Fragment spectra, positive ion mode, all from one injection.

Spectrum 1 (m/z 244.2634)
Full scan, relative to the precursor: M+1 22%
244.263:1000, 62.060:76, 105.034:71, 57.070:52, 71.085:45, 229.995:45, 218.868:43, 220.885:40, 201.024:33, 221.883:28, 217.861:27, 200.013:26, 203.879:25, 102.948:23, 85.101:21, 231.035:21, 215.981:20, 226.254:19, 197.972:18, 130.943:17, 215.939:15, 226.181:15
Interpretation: Ion C15H34NO+, likely [M+H]+ of C15H33NO; structure open. Eluted at 16.5 min. Collision energy 32.

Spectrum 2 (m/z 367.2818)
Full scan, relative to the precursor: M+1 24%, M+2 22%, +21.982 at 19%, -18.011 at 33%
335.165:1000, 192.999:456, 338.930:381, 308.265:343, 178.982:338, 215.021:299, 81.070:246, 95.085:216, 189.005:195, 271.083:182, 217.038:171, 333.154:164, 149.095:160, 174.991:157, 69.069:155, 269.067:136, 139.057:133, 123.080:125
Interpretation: Ion formula probably C20H40NaO4+. This ion alone may not settle the call. Eluted at 16.5 min. Collision energy 32.

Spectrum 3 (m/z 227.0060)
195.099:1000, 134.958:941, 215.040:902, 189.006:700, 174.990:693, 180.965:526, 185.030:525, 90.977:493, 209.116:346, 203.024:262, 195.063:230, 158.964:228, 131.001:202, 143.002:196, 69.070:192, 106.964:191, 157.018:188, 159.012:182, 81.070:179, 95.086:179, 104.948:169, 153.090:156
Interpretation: Likely nickel adduct ion: NiC6H12NO3Na+. The spectrum may be mixed. Eluted at 16.5 min. Collision energy 32.

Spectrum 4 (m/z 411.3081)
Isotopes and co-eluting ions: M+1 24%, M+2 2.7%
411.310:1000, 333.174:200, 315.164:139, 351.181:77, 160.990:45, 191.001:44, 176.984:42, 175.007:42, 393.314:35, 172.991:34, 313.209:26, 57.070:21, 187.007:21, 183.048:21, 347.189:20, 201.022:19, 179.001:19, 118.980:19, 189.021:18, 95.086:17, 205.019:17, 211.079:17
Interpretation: By mass alone: 95.086 C7H11+, 57.070 C4H9+. Eluted at 16.5 min. Collision energy 32.

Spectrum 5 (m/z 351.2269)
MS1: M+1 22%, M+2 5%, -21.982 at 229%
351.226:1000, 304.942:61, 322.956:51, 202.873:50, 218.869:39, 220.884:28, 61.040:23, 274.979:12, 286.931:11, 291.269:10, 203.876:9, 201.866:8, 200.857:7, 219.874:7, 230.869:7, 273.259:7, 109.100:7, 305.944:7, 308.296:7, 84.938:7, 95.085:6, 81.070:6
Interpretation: By mass alone: 95.085 C7H11+, 81.070 C6H9+. Eluted at 16.5 min. Collision energy 32.

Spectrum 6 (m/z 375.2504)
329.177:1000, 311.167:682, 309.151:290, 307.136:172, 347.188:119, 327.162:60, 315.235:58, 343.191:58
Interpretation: Ion formula probably C21H36NaO4+. This ion alone may not settle the call. Much of the strong signal is not assigned to this ion. The spectrum may be mixed. Eluted at 16.6 min. Collision energy 32.

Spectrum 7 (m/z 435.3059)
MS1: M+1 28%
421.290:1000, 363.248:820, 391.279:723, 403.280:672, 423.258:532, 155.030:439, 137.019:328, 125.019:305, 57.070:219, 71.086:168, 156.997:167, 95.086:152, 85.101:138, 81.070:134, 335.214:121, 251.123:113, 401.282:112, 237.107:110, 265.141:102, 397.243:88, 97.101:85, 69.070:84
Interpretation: Neutral losses: CH4O to 403.280. By mass alone: 97.101 C7H13+, 95.086 C7H11+, 85.101 C6H13+, 81.070 C6H9+, 71.086 C5H11+, 69.070 C5H9+, 57.070 C4H9+. Eluted at 16.6 min. Collision energy 32.

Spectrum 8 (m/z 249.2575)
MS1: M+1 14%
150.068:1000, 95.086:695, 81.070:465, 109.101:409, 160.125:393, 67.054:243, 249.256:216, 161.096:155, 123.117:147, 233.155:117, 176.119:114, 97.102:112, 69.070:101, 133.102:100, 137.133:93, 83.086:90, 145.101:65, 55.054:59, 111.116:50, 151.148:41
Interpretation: The ion is C18H33+. Eluted at 16.6 min. Collision energy 32.
Peak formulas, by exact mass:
m/z 55.054 C4H7+
m/z 67.054 C5H7+
m/z 69.070 C5H9+
m/z 81.070 C6H9+
m/z 83.086 C6H11+
m/z 95.086 C7H11+
m/z 97.102 C7H13+
m/z 109.101 C8H13+
m/z 111.116 C8H15+
m/z 123.117 C9H15+
m/z 137.133 C10H17+
m/z 151.148 C11H19+
m/z 249.256 C18H33+ (precursor)
Possible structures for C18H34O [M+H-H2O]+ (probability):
0.13 octadeca-10,12-dien-9-ol, CCCCCC=CC=CC(O)CCCCCCCC
0.11 octadeca-9,12-dien-8-ol, CCCCCC=CCC=CC(O)CCCCCCC
0.11 octadeca-8,10-dien-7-ol, CCCCCCCC=CC=CC(O)CCCCCC
0.05 octadeca-7,9-dien-6-ol, CCCCCCCCC=CC=CC(O)CCCCC
0.60 something else

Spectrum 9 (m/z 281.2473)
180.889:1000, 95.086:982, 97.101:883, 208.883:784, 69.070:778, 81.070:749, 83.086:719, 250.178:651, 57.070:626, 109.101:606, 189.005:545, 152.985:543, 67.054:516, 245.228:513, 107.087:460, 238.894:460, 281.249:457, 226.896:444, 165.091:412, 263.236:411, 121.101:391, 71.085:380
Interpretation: The ion is C18H33O2+. Likely class: Fatty Acyls. The spectrum may be mixed. Eluted at 16.6 min. Collision energy 32.
Peak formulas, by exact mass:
m/z 57.070 C4H9+
m/z 67.054 C5H7+
m/z 69.070 C5H9+
m/z 71.085 C5H11+
m/z 81.070 C6H9+
m/z 83.086 C6H11+
m/z 95.086 C7H11+
m/z 97.101 C7H13+
m/z 107.087 C8H11+
m/z 109.101 C8H13+
m/z 121.101 C9H13+
m/z 281.249 C18H33O2+ (precursor)

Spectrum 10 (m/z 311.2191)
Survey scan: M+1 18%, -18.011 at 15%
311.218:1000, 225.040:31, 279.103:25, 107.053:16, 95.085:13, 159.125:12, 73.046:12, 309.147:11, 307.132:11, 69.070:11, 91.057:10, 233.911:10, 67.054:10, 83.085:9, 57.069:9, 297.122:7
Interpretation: Likely magnesium adduct ion: MgC18H32ONa+. This scan alone may not settle the call. Eluted at 16.6 min. Collision energy 32.

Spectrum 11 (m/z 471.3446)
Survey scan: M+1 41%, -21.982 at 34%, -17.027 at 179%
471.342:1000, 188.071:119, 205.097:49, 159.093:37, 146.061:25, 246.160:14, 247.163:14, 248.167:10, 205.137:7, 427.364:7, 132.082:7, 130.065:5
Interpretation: Ion formula probably C28H48NaO4+. This scan alone may not settle the call. Eluted at 16.6 min. Collision energy 32.

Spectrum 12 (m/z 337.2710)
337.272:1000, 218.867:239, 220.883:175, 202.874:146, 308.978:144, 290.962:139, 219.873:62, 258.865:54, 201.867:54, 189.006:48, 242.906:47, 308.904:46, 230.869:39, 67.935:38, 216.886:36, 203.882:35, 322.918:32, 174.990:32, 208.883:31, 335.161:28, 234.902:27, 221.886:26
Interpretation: Unknown. The spectrum may be mixed. Eluted at 16.6 min. Collision energy 32.

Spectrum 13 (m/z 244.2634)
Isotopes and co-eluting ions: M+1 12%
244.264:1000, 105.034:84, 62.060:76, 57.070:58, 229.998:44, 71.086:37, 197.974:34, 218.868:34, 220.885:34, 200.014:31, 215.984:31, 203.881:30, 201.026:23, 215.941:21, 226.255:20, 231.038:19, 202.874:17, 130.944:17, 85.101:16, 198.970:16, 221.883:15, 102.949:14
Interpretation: Ion C15H34NO+, likely [M+H]+ of C15H33NO; structure open. Eluted at 16.6 min. Collision energy 32.

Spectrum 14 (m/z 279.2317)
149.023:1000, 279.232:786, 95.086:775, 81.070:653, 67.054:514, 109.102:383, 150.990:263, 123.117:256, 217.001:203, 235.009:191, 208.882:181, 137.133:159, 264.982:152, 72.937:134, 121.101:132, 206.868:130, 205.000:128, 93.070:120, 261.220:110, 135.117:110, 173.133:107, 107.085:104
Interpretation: The ion is C18H31O2+. The spectrum may be mixed. Eluted at 16.6 min. Collision energy 32.
Peak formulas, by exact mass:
m/z 67.054 C5H7+
m/z 81.070 C6H9+
m/z 93.070 C7H9+
m/z 95.086 C7H11+
m/z 107.085 C8H11+
m/z 109.102 C8H13+
m/z 121.101 C9H13+
m/z 123.117 C9H15+
m/z 135.117 C10H15+
m/z 137.133 C10H17+
m/z 279.232 C18H31O2+ (precursor)

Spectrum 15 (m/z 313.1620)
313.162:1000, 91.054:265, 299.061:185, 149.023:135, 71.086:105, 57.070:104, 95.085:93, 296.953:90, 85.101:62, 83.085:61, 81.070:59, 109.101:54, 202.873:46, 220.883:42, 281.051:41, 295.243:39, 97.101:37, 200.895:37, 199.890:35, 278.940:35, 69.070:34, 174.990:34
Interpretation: By mass alone: 109.101 C8H13+, 97.101 C7H13+, 95.085 C7H11+, 91.054 C7H7+, 85.101 C6H13+, 83.085 C6H11+, 81.070 C6H9+, 71.086 C5H11+, 69.070 C5H9+, 57.070 C4H9+. The spectrum may be mixed. Eluted at 16.6 min. Collision energy 32.

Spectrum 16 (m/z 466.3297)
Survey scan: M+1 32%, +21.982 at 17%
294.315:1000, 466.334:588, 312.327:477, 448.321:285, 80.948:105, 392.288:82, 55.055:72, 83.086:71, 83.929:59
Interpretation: By mass alone: 83.086 C6H11+, 55.055 C4H7+. Eluted at 16.6 min. Collision energy 32.

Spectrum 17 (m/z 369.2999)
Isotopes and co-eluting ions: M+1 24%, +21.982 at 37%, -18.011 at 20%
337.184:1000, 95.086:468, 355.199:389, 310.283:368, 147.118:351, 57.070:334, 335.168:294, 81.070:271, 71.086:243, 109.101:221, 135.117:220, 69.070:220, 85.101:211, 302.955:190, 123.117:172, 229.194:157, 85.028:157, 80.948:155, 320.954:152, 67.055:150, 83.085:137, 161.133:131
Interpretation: The ion is C22H41O4+. Eluted at 16.6 min. Collision energy 32.
Peak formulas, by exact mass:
m/z 57.070 C4H9+
m/z 67.055 C5H7+
m/z 69.070 C5H9+
m/z 71.086 C5H11+
m/z 81.070 C6H9+
m/z 83.085 C6H11+
m/z 85.028 C4H5O2+
m/z 85.101 C6H13+
m/z 95.086 C7H11+
m/z 109.101 C8H13+
m/z 123.117 C9H15+
m/z 135.117 C10H15+
m/z 161.133 C12H17+

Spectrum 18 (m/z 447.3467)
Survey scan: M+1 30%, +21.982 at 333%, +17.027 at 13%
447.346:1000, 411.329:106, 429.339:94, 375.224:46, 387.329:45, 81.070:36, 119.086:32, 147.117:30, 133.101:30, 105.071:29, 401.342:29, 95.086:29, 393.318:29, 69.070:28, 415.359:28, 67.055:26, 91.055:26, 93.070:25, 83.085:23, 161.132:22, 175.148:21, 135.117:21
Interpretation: The ion is C28H47O4+. Eluted at 16.6 min. Collision energy 32.
Peak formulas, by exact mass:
m/z 67.055 C5H7+
m/z 69.070 C5H9+
m/z 81.070 C6H9+
m/z 83.085 C6H11+
m/z 91.055 C7H7+
m/z 93.070 C7H9+
m/z 95.086 C7H11+
m/z 105.071 C8H9+
m/z 119.086 C9H11+
m/z 133.101 C10H13+
m/z 135.117 C10H15+
m/z 147.117 C11H15+
m/z 161.132 C12H17+
m/z 175.148 C13H19+
m/z 401.342 C27H45O2+
m/z 447.346 C28H47O4+ (precursor)

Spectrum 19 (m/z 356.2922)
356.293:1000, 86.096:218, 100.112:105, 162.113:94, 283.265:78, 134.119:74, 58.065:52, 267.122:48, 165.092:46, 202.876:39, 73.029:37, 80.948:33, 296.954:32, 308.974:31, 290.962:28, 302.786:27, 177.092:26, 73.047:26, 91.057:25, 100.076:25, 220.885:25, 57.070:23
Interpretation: The ion is C22H39NNaO+. This ion alone may not settle the call. The spectrum may be mixed. Eluted at 16.6 min. Collision energy 32.

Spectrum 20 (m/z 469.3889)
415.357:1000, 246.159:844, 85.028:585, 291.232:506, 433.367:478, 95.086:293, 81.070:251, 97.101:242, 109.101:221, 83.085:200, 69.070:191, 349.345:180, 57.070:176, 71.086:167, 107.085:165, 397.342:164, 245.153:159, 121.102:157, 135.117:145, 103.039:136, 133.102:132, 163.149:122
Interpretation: Neutral losses: 2 H2O to 433.367, 3 H2O to 415.357. By mass alone: 163.149 C12H19+, 135.117 C10H15+, 133.102 C10H13+, 121.102 C9H13+, 109.101 C8H13+, 107.085 C8H11+, 103.039 C4H7O3+, 97.101 C7H13+, 95.086 C7H11+, 85.028 C4H5O2+, 83.085 C6H11+, 81.070 C6H9+, 71.086 C5H11+, 69.070 C5H9+, 57.070 C4H9+. The spectrum may be mixed. Eluted at 16.6 min. Collision energy 32.

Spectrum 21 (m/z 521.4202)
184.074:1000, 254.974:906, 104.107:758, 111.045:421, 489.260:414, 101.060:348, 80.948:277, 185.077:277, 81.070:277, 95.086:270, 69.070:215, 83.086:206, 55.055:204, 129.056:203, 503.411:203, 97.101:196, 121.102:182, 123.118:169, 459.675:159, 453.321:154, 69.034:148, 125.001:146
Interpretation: By mass alone: 111.045 C6H7O2+, 104.107 C5H14NO+, 101.060 C5H9O2+, 97.101 C7H13+, 95.086 C7H11+, 81.070 C6H9+, 69.070 C5H9+, 69.034 C4H5O+, 55.055 C4H7+. The spectrum may be mixed. Eluted at 16.6 min. Collision energy 32.

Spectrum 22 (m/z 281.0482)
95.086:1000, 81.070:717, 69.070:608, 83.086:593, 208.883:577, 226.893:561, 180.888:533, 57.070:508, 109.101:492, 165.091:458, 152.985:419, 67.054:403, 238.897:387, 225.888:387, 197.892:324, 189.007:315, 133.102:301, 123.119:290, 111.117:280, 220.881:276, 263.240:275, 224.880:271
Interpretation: Likely inorganic or metal-containing ion. This scan alone may not settle the call. The spectrum may be mixed. Eluted at 16.6 min. Collision energy 32.

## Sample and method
Organism or sample type: Homo sapiens
Instrument: Thermo Q Exactive HF-X Orbitrap
This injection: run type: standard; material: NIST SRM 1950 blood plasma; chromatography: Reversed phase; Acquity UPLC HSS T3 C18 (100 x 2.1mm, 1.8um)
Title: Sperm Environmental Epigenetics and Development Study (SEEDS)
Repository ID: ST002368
